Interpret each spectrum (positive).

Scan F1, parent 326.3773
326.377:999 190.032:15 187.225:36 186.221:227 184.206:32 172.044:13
[M]+ of C22H48N; probably Didecyl-dimethylammonium, CCCCCCCCCC[N+](C)(C)CCCCCCCCCC or a near isomer. Confidence 0.81. Retention time: 409 s.
Structure candidates for C22H48N [M]+, most likely first: Didecyl-dimethylammonium, CCCCCCCCCC[N+](C)(C)CCCCCCCCCC 0.81; not listed 0.19
Annotated peaks: 326.377 C22H48N+ precursor; 186.221 C12H28N+; 184.206 C12H26N+

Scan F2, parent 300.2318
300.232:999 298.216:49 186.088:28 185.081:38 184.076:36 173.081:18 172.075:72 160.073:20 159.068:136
[M+H]+ of C20H29NO; a weak lead is 2-Undecyl-4(1H)-quinolinone, CCCCCCCCCCCc1cc(=O)c2ccccc2[nH]1 or something close to it. Likely class: Quinolines and derivatives. Confidence 0.68. Retention time: 433 s.
Structure candidates for C20H29NO [M+H]+, most likely first: 2-Undecyl-4(1H)-quinolinone, CCCCCCCCCCCc1cc(=O)c2ccccc2[nH]1 0.68; not listed 0.32
Annotated peaks: 300.232 C20H30NO+ precursor; 172.075 C11H10NO+; 159.068 C10H9NO+•

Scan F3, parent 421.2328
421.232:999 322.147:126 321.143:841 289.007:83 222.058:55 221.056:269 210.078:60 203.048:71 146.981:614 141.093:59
Tentatively Tri(butoxyethyl)phosphate, CCCCOCCOP(=O)(OCCOCCCC)OCCOCCCC (C18H39O7P, [M+Na]+). Likely class: Organic phosphoric acids and derivatives. Confidence 0.58. Retention time: 416 s.
Structure candidates for C18H39O7P [M+Na]+, most likely first: Tri(butoxyethyl)phosphate, CCCCOCCOP(=O)(OCCOCCCC)OCCOCCCC 0.63; not listed 0.37
Annotated peaks: 421.232 C18H39NaO7P+ precursor; 321.143 C12H27NaO6P+; 146.981 C2H5NaO4P+

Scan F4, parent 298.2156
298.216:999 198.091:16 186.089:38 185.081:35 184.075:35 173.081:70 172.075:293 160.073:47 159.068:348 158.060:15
[M+H]+ of C20H27NO; a weak lead is CCCCCCCCC=CCc1cc(=O)c2ccccc2[nH]1 or something close to it. Likely class: Quinolines and derivatives. Confidence 0.53. Retention time: 398 s.
Structure candidates for C20H27NO [M+H]+, most likely first: CCCCCCCCC=CCc1cc(=O)c2ccccc2[nH]1 0.53; 2-[(E)-dec-1-enyl]-1-methylquinolin-4-one, CCCCCCCCC=Cc1cc(=O)c2ccccc2n1C 0.06; 2-octyl-1-prop-1-enylquinolin-4-one, CC=Cn1c(CCCCCCCC)cc(=O)c2ccccc21 0.04; not listed 0.37
Annotated peaks: 298.216 C20H28NO+ precursor; 198.091 C13H12NO+; 184.075 C12H10NO+; 172.075 C11H10NO+; 159.068 C10H9NO+•; 158.060 C10H8NO+

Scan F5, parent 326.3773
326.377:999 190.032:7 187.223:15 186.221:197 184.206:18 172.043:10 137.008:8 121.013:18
Ion formula C22H48N+; adduct and structure open. This scan alone may not settle the call. Confidence 0.98. Retention time: 429 s.
Annotated peaks: 326.377 C22H48N+ precursor; 186.221 C12H28N+; 184.206 C12H26N+

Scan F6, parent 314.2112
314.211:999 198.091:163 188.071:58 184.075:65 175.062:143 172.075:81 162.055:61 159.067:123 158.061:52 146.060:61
Formula candidates: C20H28NO2+, score 0.93. Top candidate: [M+H]+ of C20H27NO2. Assuming C20H28NO2+: peaks explained: 198.091 C13H12NO+, 188.071 C11H10NO2+, 184.075 C12H10NO+, 172.075 C11H10NO+, 162.055 C9H8NO2+, 158.061 C10H8NO+, 146.060 C9H8NO+. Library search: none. Retention time: 412 s.

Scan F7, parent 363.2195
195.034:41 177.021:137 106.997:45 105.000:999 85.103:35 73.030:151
Tentative composition C18H35O5S+. Another ion of the same compound would help confirm this. Confidence 0.53. Retention time: 420 s.
Annotated peaks: 177.021 C6H9O4S+; 106.997 C2H3O5+; 105.000 C3H5O2S+

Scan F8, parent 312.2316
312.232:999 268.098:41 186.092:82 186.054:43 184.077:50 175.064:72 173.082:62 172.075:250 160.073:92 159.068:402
C21H30NO+; most likely C21H29NO as [M+H]+. No structure assigned. Confidence 0.75. Retention time: 424 s.
Structure candidates for C21H29NO [M+H]+, most likely first: CCCCCCCCC=CCCc1cc(=O)c2ccccc2[nH]1 (in silico) 0.08; 2-(3'-(2'-hexylcyclopropyl)propyl)-4-hydroxyquinoline, CCCCCCC1CC1CCCc1cc(=O)c2ccccc2[nH]1 0.08; not listed 0.84
Annotated peaks: 312.232 C21H30NO+ precursor; 186.092 C12H12NO+; 172.075 C11H10NO+; 159.068 C10H9NO+•

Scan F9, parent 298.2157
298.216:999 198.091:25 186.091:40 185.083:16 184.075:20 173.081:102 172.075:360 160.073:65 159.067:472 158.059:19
[M+H]+ of C20H27NO; a weak lead is CCCCCCCCC=CCc1cc(=O)c2ccccc2[nH]1 or something close to it. Likely class: Quinolines and derivatives. Confidence 0.53. Retention time: 401 s.
Structure candidates for C20H27NO [M+H]+, most likely first: CCCCCCCCC=CCc1cc(=O)c2ccccc2[nH]1 0.53; 2-[(E)-dec-1-enyl]-1-methylquinolin-4-one, CCCCCCCCC=Cc1cc(=O)c2ccccc2n1C 0.06; 2-octyl-1-prop-1-enylquinolin-4-one, CC=Cn1c(CCCCCCCC)cc(=O)c2ccccc21 0.04; not listed 0.37
Annotated peaks: 298.216 C20H28NO+ precursor; 198.091 C13H12NO+; 186.091 C12H12NO+; 184.075 C12H10NO+; 172.075 C11H10NO+; 159.067 C10H9NO+•; 158.059 C10H8NO+

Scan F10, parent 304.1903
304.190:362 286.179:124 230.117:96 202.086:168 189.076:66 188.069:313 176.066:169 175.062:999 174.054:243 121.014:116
Tentative composition C18H26NO3+. Confidence 0.80. Retention time: 422 s.
Annotated peaks: 304.190 C18H26NO3+ precursor; 286.179 C18H24NO2+ (H2O lost); 230.117 C14H16NO2+ (C4H10O lost); 202.086 C12H12NO2+; 188.069 C11H10NO2+; 175.062 C10H9NO2+•; 174.054 C10H8NO2+

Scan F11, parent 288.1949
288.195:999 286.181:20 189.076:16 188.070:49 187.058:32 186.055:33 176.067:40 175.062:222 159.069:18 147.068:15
Ion formula C18H26NO2+; adduct and structure open. This scan alone may not settle the call. Confidence 0.98. Retention time: 401 s.
Annotated peaks: 288.195 C18H26NO2+ precursor; 188.070 C11H10NO2+; 175.062 C10H9NO2+•

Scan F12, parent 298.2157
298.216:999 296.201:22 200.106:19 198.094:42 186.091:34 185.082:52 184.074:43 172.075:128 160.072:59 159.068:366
C20H28NO+; most likely C20H27NO as [M+H]+. No structure assigned. This scan alone may not settle the call. Confidence 0.80. Retention time: 417 s.
Annotated peaks: 298.216 C20H28NO+ precursor; 200.106 C13H14NO+ (C7H14 lost); 186.091 C12H12NO+; 172.075 C11H10NO+; 159.068 C10H9NO+•

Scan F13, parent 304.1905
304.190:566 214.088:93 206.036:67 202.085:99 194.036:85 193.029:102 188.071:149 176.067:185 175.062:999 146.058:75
Ion formula C18H26NO3+; adduct and structure open. This scan alone may not settle the call. Confidence 0.96. Retention time: 408 s.
Annotated peaks: 304.190 C18H26NO3+ precursor; 202.085 C12H12NO2+; 188.071 C11H10NO2+; 175.062 C10H9NO2+•

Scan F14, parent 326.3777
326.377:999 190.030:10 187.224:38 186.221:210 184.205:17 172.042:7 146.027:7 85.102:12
Ion formula C22H48N+; adduct and structure open. This scan alone may not settle the call. Confidence 0.95. Retention time: 411 s.
Annotated peaks: 326.377 C22H48N+ precursor; 186.221 C12H28N+; 184.205 C12H26N+; 85.102 C6H13+

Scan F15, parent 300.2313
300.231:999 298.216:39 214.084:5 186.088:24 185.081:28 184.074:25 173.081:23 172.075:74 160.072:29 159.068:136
[M+H]+ of C20H29NO; a weak lead is 2-Undecyl-4(1H)-quinolinone, CCCCCCCCCCCc1cc(=O)c2ccccc2[nH]1 or something close to it. Confidence 0.68. Retention time: 430 s.
Structure candidates for C20H29NO [M+H]+, most likely first: 2-Undecyl-4(1H)-quinolinone, CCCCCCCCCCCc1cc(=O)c2ccccc2[nH]1 0.68; not listed 0.32
Annotated peaks: 300.231 C20H30NO+ precursor; 172.075 C11H10NO+; 159.068 C10H9NO+•

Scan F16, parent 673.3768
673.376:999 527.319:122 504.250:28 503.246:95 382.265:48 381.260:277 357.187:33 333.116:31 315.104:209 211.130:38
[M+Na]+ of C32H58O13; a weak lead is Rha-Rha-C10-C10, CCCCCCCC(CC(=O)O)OC(=O)CC(CCCCCCC)OC1OC(C)C(O)C(O)C1OC1OC(C)C(O)C(O)C1O or something close to it. Likely class: Fatty Acyls. Confidence 0.67. Retention time: 402 s.
Structure candidates for C32H58O13 [M+Na]+, most likely first: Rha-Rha-C10-C10, CCCCCCCC(CC(=O)O)OC(=O)CC(CCCCCCC)OC1OC(C)C(O)C(O)C1OC1OC(C)C(O)C(O)C1O 0.67; CCCCCCCC(CC(=O)O)OC(=O)CC(CCCCCCC)OC1OC(C)C(O)C(OC2OC(C)C(O)C(O)C2O)C1O 0.06; CCCCCCCC(CC(=O)O)OC(=O)CC(CCCCCCC)OC1(OC2OC(C)C(O)C(O)C2O)COC(C)C(O)C1O 0.05; CCCCCC(C)C(CC(=O)O)OC(=O)CC(OC1OC(C)C(O)C(O)C1OC1OC(C)C(O)C(O)C1O)C(C)CCCCC 0.04; not listed 0.18
Annotated peaks: 673.376 C32H58NaO13+ precursor; 527.319 C26H48NaO9+; 381.260 C20H38NaO5+; 357.187 C16H30NaO7+; 315.104 C12H20NaO8+; 211.130 C10H20NaO3+

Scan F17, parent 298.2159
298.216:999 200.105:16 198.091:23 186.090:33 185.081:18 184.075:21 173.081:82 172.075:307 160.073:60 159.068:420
[M+H]+ of C20H27NO; a weak lead is CCCCCCCCC=CCc1cc(=O)c2ccccc2[nH]1 or something close to it. Confidence 0.53. Retention time: 399 s.
Structure candidates for C20H27NO [M+H]+, most likely first: CCCCCCCCC=CCc1cc(=O)c2ccccc2[nH]1 0.53; 2-[(E)-dec-1-enyl]-1-methylquinolin-4-one, CCCCCCCCC=Cc1cc(=O)c2ccccc2n1C 0.06; 2-octyl-1-prop-1-enylquinolin-4-one, CC=Cn1c(CCCCCCCC)cc(=O)c2ccccc21 0.04; not listed 0.37
Annotated peaks: 298.216 C20H28NO+ precursor; 198.091 C13H12NO+; 186.090 C12H12NO+; 184.075 C12H10NO+; 172.075 C11H10NO+; 159.068 C10H9NO+•

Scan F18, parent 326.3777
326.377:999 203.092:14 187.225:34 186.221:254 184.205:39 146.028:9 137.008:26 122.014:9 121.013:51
[M]+ of C22H48N; probably Didecyl-dimethylammonium, CCCCCCCCCC[N+](C)(C)CCCCCCCCCC or a near isomer. Confidence 0.82. Retention time: 427 s.
Structure candidates for C22H48N [M]+, most likely first: Didecyl-dimethylammonium, CCCCCCCCCC[N+](C)(C)CCCCCCCCCC 0.45; not listed 0.55
Annotated peaks: 326.377 C22H48N+ precursor; 186.221 C12H28N+; 184.205 C12H26N+

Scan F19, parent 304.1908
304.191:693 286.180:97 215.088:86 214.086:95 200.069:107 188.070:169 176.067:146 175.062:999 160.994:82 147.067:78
Ion formula C18H26NO3+; adduct and structure open. This scan alone may not settle the call. Confidence 0.97. Retention time: 415 s.
Annotated peaks: 304.191 C18H26NO3+ precursor; 286.180 C18H24NO2+ (H2O lost); 188.070 C11H10NO2+; 175.062 C10H9NO2+•

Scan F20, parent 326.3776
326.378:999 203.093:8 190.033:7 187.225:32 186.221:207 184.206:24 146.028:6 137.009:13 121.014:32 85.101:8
Ion formula C22H48N+; adduct and structure open. Likely class: Organonitrogen compounds. This scan alone may not settle the call. Confidence 0.97. Retention time: 425 s.
Annotated peaks: 326.378 C22H48N+ precursor; 186.221 C12H28N+; 184.206 C12H26N+

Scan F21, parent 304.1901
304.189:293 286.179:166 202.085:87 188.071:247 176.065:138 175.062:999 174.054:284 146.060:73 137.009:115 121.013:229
Tentative composition C18H26NO3+. Likely class: Quinolines and derivatives. Confidence 0.80. Retention time: 424 s.
Annotated peaks: 304.189 C18H26NO3+ precursor; 286.179 C18H24NO2+ (H2O lost); 202.085 C12H12NO2+; 188.071 C11H10NO2+; 175.062 C10H9NO2+•; 174.054 C10H8NO2+; 146.060 C9H8NO+

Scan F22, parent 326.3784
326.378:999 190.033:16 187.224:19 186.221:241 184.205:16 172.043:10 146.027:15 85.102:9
[M]+ of C22H48N; probably Didecyl-dimethylammonium, CCCCCCCCCC[N+](C)(C)CCCCCCCCCC or a near isomer. Likely class: Organonitrogen compounds. Confidence 0.80. Retention time: 408 s.
Structure candidates for C22H48N [M]+, most likely first: Didecyl-dimethylammonium, CCCCCCCCCC[N+](C)(C)CCCCCCCCCC 0.80; not listed 0.20
Annotated peaks: 326.378 C22H48N+ precursor; 186.221 C12H28N+; 184.205 C12H26N+

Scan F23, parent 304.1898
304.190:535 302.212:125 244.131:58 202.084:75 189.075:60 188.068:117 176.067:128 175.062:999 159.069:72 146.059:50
Ion formula C18H26NO3+; adduct and structure open. This scan alone may not settle the call. Confidence 0.96. Retention time: 398 s.
Annotated peaks: 304.190 C18H26NO3+ precursor; 175.062 C10H9NO2+•; 146.059 C9H8NO+

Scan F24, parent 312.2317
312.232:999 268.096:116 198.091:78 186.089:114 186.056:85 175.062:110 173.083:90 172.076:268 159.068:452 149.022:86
Ion formula C21H30NO+; adduct and structure open. This scan alone may not settle the call. Retention time: 428 s.

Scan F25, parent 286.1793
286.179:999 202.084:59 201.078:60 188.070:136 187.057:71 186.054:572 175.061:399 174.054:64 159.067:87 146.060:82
C18H24NO2+; most likely C18H23NO2 as [M+H]+. No structure assigned. Likely class: Quinolines and derivatives. This scan alone may not settle the call. Confidence 0.86. Retention time: 404 s.
Annotated peaks: 286.179 C18H24NO2+ precursor; 201.078 C12H11NO2+•; 188.070 C11H10NO2+ (C7H14 lost); 186.054 C11H8NO2+; 174.054 C10H8NO2+; 159.067 C10H9NO+•; 146.060 C9H8NO+

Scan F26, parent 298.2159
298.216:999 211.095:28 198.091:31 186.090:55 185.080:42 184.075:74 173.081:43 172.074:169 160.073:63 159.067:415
Ion formula C20H28NO+; adduct and structure open. Likely class: Quinolines and derivatives. This scan alone may not settle the call. Confidence 0.93. Retention time: 419 s.
Structure candidates for C20H27NO [M+H]+, most likely first: 3-ethyl-2-non-2-enyl-1H-quinolin-4-one, CCCCCCC=CCc1[nH]c2ccccc2c(=O)c1CC 0.10; 3-ethyl-2-non-1-enyl-1H-quinolin-4-one, CCCCCCCC=Cc1[nH]c2ccccc2c(=O)c1CC 0.04; 2-undec-3-enyl-1H-quinolin-4-one, CCCCCCCC=CCCc1cc(=O)c2ccccc2[nH]1 0.03; 2-dec-2-enyl-3-methyl-1H-quinolin-4-one, CCCCCCCC=CCc1[nH]c2ccccc2c(=O)c1C (in silico) 0.03; not listed 0.80
Annotated peaks: 298.216 C20H28NO+ precursor; 198.091 C13H12NO+; 184.075 C12H10NO+; 159.067 C10H9NO+•

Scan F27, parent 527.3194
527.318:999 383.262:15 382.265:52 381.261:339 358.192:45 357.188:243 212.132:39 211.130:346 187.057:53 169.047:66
[M+Na]+ of C26H48O9; probably Rha-C10-C10, CCCCCCCC(CC(=O)O)OC(=O)CC(CCCCCCC)OC1OC(C)C(O)C(O)C1O or a near isomer. Likely class: Fatty Acyls. Confidence 0.81. Retention time: 433 s.
Structure candidates for C26H48O9 [M+Na]+, most likely first: Rha-C10-C10, CCCCCCCC(CC(=O)O)OC(=O)CC(CCCCCCC)OC1OC(C)C(O)C(O)C1O 0.81; not listed 0.19
Annotated peaks: 527.318 C26H48NaO9+ precursor; 381.261 C20H38NaO5+; 357.188 C16H30NaO7+; 211.130 C10H20NaO3+; 187.057 C6H12NaO5+; 169.047 C6H10NaO4+

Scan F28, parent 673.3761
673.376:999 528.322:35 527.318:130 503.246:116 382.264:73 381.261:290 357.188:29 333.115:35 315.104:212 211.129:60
[M+Na]+ of C32H58O13; a weak lead is Rha-Rha-C10-C10, CCCCCCCC(CC(=O)O)OC(=O)CC(CCCCCCC)OC1OC(C)C(O)C(O)C1OC1OC(C)C(O)C(O)C1O or something close to it. Confidence 0.67. Retention time: 405 s.
Structure candidates for C32H58O13 [M+Na]+, most likely first: Rha-Rha-C10-C10, CCCCCCCC(CC(=O)O)OC(=O)CC(CCCCCCC)OC1OC(C)C(O)C(O)C1OC1OC(C)C(O)C(O)C1O 0.67; CCCCCCCC(CC(=O)O)OC(=O)CC(CCCCCCC)OC1OC(C)C(O)C(OC2OC(C)C(O)C(O)C2O)C1O 0.06; CCCCCCCC(CC(=O)O)OC(=O)CC(CCCCCCC)OC1(OC2OC(C)C(O)C(O)C2O)COC(C)C(O)C1O 0.05; CCCCCC(C)C(CC(=O)O)OC(=O)CC(OC1OC(C)C(O)C(O)C1OC1OC(C)C(O)C(O)C1O)C(C)CCCCC 0.04; not listed 0.18
Annotated peaks: 673.376 C32H58NaO13+ precursor; 527.318 C26H48NaO9+; 381.261 C20H38NaO5+; 357.188 C16H30NaO7+; 333.115 C12H22NaO9+; 315.104 C12H20NaO8+; 211.129 C10H20NaO3+

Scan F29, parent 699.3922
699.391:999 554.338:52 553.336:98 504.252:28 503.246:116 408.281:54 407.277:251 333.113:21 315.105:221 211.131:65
C34H60NaO13+; most likely C34H60O13 as [M+Na]+. No structure assigned. Confidence 0.99. Retention time: 430 s.
Structure candidates for C34H60O13 [M+Na]+, most likely first: CCCCCCCC=CC(CC(=O)O)OC(=O)CC(CCCCCCC)OC1OC(C)C(O)C(O)C1OC1OC(C)C(O)C(O)C1O (in silico) 0.12; not listed 0.88
Annotated peaks: 699.391 C34H60NaO13+ precursor; 333.113 C21H17O4+; 315.105 C12H20NaO8+; 211.131 C10H20NaO3+

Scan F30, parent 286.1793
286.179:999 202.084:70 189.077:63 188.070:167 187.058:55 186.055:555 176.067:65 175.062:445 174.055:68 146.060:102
C18H24NO2+; most likely C18H23NO2 as [M+H]+. No structure assigned. Likely class: Quinolines and derivatives. This scan alone may not settle the call. Confidence 0.90. Retention time: 432 s.
Structure candidates for C18H23NO2 [M+H]+, most likely first: 1-hydroxy-2-(non-1-en-1-yl)quinolin-4-one, CCCCCCCC=Cc1cc(=O)c2ccccc2n1O 0.28; CCCCCCCC=Cc1[nH]c2ccccc2c(=O)c1O (in silico) 0.11; not listed 0.61
Annotated peaks: 286.179 C18H24NO2+ precursor; 188.070 C11H10NO2+ (C7H14 lost); 186.055 C11H8NO2+; 175.062 C10H9NO2+•; 174.055 C10H8NO2+; 146.060 C9H8NO+

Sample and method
Species: Pseudomonas aeruginosa
MS platform: impact
Porcine gastric mucin % w/v: 0.5
Setting: static 24-well plate, 37 C
Medium: SCFM3 artificial sputum medium
Strain: PAO1
Time: 72 h
Title: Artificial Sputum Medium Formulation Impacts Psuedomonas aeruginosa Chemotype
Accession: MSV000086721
